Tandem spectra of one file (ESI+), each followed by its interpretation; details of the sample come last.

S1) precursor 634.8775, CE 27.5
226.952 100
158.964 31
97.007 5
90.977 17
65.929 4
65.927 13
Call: Reads as inorganic or metal-containing ion. Confidence 0.80. Retention time: 12.4 min.

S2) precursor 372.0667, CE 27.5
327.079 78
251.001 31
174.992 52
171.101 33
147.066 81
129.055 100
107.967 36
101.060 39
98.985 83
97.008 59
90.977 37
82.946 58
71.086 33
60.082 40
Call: Small ions: 147.066 C6H11O4+, 129.055 C6H9O3+, 101.060 C5H9O2+. Candidate ion formulas, none certain: C15H19NO6PS+ 0.44; C16H19ClNO5S+ 0.18. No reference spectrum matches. Retention time: 12.4 min.

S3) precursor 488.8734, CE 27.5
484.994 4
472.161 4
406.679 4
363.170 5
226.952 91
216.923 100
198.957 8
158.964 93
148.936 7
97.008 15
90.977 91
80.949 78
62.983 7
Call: Reads as inorganic or metal-containing ion. Confidence 0.80. Retention time: 12.5 min.

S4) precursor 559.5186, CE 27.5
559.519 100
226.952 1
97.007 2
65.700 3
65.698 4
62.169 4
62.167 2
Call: Composition C34H68N2NaO2+; not identified further. This ion alone may not settle the call. Retention time: 12.5 min.

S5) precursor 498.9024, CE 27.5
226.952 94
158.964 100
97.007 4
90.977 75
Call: Reads as salt cluster ion (C7H3O10F6Na6+). Confidence 0.96. Retention time: 12.5 min.

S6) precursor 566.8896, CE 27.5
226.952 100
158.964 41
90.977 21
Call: Reads as inorganic or metal-containing ion. Confidence 0.80. Retention time: 12.5 min.

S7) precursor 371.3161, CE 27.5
329.085 7
285.010 12
231.160 6 C12H23O4+
189.112 9 C9H17O4+
171.102 27 C9H15O3+
147.065 89 C6H11O4+
133.105 6
129.055 100 C6H9O3+
111.045 34 C6H7O2+
101.060 38 C5H9O2+
97.007 20
91.058 15
71.086 26 C5H11+
57.071 21 C4H9+ from *CCCC
Call: [M+H]+ of C22H42O4, probably Di(2-ethylhexyl) adipate, CCCCC(CC)COC(=O)CCCCC(=O)OCC(CC)CCCC. Confidence 0.87. Retention time: 12.5 min.
Candidates for C22H42O4 [M+H]+, with the chance of each: Di(2-ethylhexyl) adipate, CCCCC(CC)COC(=O)CCCCC(=O)OCC(CC)CCCC (0.87) | other (0.13)

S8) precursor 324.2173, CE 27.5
209.081 19 C11H13O4+
191.071 14
149.024 100 C8H5O3+
145.123 9 C8H17O2+
133.086 8
115.076 11 C6H11O2+
101.097 11 C6H13O+
97.009 20
97.006 11
90.977 8
89.060 13
87.045 8 C4H7O2+
59.050 12 C3H7O+
57.071 26 C4H9+
Call: Likely formula C18H26O4 ([M+NH4]+, ion C18H30NO4+). Likely class: Benzene and substituted derivatives. Confidence 0.71. Retention time: 12.6 min.
Candidates for C18H26O4 [M+NH4]+, with the chance of each: 2-O-heptyl 1-O-propyl benzene-1,2-dicarboxylate, CCCCCCCOC(=O)c1ccccc1C(=O)OCCC (0.16) | CCCOC(=O)c1ccccc1C(=O)OC(C(C)C)C(C)C (0.06) | 4-O-heptyl 1-O-propyl benzene-1,4-dicarboxylate, CCCCCCCOC(=O)c1ccc(C(=O)OCCC)cc1 (0.05) | 3-O-heptyl 1-O-propyl benzene-1,3-dicarboxylate, CCCCCCCOC(=O)c1cccc(C(=O)OCCC)c1 (0.03) | other (0.70)

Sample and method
Source: Homo sapiens
MS platform: Thermo Q Exactive Orbitrap
Study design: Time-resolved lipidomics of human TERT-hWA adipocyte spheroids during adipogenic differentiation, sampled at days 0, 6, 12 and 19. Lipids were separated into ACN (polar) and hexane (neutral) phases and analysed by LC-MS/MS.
This injection: method: ACN phase; reversed phase C18; positive mode; time: day 0; treatment: adipogenic differentiation cocktail; strain: TERT-hWA; material: Adipocyte spheroids; extract: ACN phase
Title: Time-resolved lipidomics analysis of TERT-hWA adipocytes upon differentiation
